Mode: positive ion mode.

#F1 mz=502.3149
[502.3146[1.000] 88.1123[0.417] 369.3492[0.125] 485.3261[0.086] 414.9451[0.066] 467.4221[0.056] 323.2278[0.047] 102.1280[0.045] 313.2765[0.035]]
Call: Best ion formula, uncertain: C29H44NO6+. The call may need more than this one scan. Estimated probability 0.59. Retention time: 11.5 min.

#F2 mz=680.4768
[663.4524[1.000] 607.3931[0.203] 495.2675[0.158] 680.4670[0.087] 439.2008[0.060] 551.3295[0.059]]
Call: Likely Tris(2,4-di-tert-butylphenyl)phosphate, CC(C)(C)c1ccc(OP(=O)(Oc2ccc(C(C)(C)C)cc2C(C)(C)C)Oc2ccc(C(C)(C)C)cc2C(C)(C)C)c(C(C)(C)C)c1 or a close isomer (C42H63O4P, [M+NH4]+). Class: Organic phosphoric acids and derivatives. Estimated probability 0.78. Retention time: 11.5 min.
Annotated peaks: 495.2675: C30H40O4P+; 551.3295: C34H48O4P+; 607.3931: C38H56O4P+ (C4H11N lost); 663.4524: C42H64O4P+ (NH3 lost)
Structure candidates for C42H63O4P [M+NH4]+, most likely first: Tris(2,4-di-tert-butylphenyl)phosphate, CC(C)(C)c1ccc(OP(=O)(Oc2ccc(C(C)(C)C)cc2C(C)(C)C)Oc2ccc(C(C)(C)C)cc2C(C)(C)C)c(C(C)(C)C)c1 0.36; tris(3,5-ditert-butylphenyl) phosphate, CC(C)(C)c1cc(OP(=O)(Oc2cc(C(C)(C)C)cc(C(C)(C)C)c2)Oc2cc(C(C)(C)C)cc(C(C)(C)C)c2)cc(C(C)(C)C)c1 0.04; something else 0.60

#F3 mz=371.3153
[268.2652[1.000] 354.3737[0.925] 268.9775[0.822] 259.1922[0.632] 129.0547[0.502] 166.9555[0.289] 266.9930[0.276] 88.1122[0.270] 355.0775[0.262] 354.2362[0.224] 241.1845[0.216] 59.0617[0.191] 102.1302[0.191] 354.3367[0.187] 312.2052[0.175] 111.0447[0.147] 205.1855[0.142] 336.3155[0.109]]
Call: Best ion formula, uncertain: C22H43O4+. Retention time: 11.6 min.

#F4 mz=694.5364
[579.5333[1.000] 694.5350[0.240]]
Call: Composition C37H77NO8P+; not identified further. A better scan would help confirm this. Retention time: 11.8 min.

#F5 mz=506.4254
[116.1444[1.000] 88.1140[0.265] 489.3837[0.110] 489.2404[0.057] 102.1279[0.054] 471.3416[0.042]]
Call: Fragments with one fitting formula: 116.1444 C7H18N+, 102.1279 C6H16N+. Retention time: 11.4 min.

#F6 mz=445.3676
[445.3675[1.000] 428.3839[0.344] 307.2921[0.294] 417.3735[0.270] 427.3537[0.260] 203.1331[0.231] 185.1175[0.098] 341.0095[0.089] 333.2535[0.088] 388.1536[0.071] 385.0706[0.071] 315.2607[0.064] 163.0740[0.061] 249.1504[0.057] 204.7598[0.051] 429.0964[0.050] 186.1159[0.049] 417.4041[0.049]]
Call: Best ion formula, uncertain: C29H49O3+. A better scan would help confirm this. Retention time: 11.6 min.

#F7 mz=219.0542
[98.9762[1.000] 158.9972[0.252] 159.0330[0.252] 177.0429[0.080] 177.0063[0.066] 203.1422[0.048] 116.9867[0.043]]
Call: Likely metal adduct ion. Estimated probability 0.60. Retention time: 11.4 min.

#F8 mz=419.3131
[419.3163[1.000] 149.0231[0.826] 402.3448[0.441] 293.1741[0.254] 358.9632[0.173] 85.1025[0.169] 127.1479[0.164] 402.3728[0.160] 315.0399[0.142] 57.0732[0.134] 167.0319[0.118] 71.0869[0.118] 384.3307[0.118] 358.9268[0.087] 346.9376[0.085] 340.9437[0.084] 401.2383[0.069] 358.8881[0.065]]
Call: Best ion formula, uncertain: C26H43O4+. A better scan would help confirm this. Retention time: 11.7 min.

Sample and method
Species: Rattus norvegicus
Treatment: caloric restriction 40%
Time: 52 weeks of diet
Material: plasma
Method: reversed phase LC-QTOF
Genotype: low capacity runner
Feeding state: Fast
Data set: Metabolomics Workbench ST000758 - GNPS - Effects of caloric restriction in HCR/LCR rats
